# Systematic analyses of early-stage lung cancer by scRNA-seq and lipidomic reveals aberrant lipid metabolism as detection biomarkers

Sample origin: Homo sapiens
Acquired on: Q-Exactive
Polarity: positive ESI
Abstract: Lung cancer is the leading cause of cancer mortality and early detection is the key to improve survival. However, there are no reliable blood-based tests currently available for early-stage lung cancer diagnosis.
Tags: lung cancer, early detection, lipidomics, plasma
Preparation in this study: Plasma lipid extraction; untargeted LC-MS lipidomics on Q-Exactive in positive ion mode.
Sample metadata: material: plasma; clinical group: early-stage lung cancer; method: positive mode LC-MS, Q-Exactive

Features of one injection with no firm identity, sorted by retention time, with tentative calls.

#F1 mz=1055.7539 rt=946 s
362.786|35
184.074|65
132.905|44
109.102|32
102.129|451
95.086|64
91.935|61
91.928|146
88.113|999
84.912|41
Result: Fragments with one fitting formula: 102.129 C6H16N+, 95.086 C7H11+, 88.113 C5H14N+.

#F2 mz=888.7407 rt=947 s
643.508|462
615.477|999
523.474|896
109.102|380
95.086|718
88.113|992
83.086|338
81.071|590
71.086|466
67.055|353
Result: Tentative composition C58H98NO5+. This ion alone may not settle the call. Estimated probability 0.70.

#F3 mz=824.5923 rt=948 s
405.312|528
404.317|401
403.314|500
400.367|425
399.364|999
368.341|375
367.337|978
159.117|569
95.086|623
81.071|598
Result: Fragments with one fitting formula: 159.117 C12H15+, 95.086 C7H11+, 81.071 C6H9+.

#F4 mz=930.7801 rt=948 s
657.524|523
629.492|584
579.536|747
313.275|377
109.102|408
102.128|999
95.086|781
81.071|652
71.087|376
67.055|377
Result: Fragments with one fitting formula: 102.128 C6H16N+, 95.086 C7H11+, 81.071 C6H9+.

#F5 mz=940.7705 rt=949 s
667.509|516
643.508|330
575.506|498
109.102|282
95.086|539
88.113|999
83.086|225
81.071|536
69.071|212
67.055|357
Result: Fragments with one fitting formula: 95.086 C7H11+, 88.113 C5H14N+, 81.071 C6H9+.

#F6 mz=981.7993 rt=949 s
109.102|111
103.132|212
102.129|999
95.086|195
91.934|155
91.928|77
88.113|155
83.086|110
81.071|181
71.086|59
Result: Fragments with one fitting formula: 102.129 C6H16N+, 95.086 C7H11+, 81.071 C6H9+.

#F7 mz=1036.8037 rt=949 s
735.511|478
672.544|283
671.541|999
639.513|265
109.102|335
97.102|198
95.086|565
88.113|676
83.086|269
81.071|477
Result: Fragments with one fitting formula: 95.086 C7H11+, 88.113 C5H14N+, 81.071 C6H9+.

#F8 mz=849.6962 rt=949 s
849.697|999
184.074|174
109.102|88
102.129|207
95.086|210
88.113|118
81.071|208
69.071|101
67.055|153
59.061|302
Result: Fragments with one fitting formula: 95.086 C7H11+, 81.071 C6H9+, 59.061 C2H7N2+.

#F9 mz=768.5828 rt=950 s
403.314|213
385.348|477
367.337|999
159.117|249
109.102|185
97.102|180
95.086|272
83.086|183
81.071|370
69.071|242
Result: Tentative composition C40H82NO12+. This spectrum alone may not be enough to confirm it. Estimated probability 0.60.
Possible structures for C40H78O12 [M+NH4]+ (probability): CCCCCCCCCCCC(=O)OCCOCCOCCOCCOCCOCCOCCOCCOCCOC(=O)CCCCCCCCC, p=23%; none of these, p=77%

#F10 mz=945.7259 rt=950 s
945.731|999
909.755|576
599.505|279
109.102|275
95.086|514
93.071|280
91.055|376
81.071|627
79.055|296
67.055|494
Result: Mass differences fit HCl to 909.755. Fragments with one fitting formula: 95.086 C7H11+, 81.071 C6H9+, 67.055 C5H7+.

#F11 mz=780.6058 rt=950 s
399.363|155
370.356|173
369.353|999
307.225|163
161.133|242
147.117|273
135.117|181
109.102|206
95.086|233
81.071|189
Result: Fragments with one fitting formula: 147.117 C11H15+, 109.102 C8H13+, 95.086 C7H11+.

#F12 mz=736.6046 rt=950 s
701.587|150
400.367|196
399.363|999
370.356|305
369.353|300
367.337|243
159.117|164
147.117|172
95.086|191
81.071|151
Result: Fragments with one fitting formula: 159.117 C12H15+, 95.086 C7H11+, 81.071 C6H9+.

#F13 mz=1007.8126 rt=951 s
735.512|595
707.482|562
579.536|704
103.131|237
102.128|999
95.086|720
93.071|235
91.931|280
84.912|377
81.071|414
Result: Fragments with one fitting formula: 102.128 C6H16N+, 95.086 C7H11+, 81.071 C6H9+.

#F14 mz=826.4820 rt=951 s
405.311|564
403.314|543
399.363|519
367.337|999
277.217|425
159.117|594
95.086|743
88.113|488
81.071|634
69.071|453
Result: Fragments with one fitting formula: 159.117 C12H15+, 95.086 C7H11+, 81.071 C6H9+.

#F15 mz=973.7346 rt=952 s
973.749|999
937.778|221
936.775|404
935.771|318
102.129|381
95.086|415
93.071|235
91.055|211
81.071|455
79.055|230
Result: Tentative composition C63H98NaO6+.
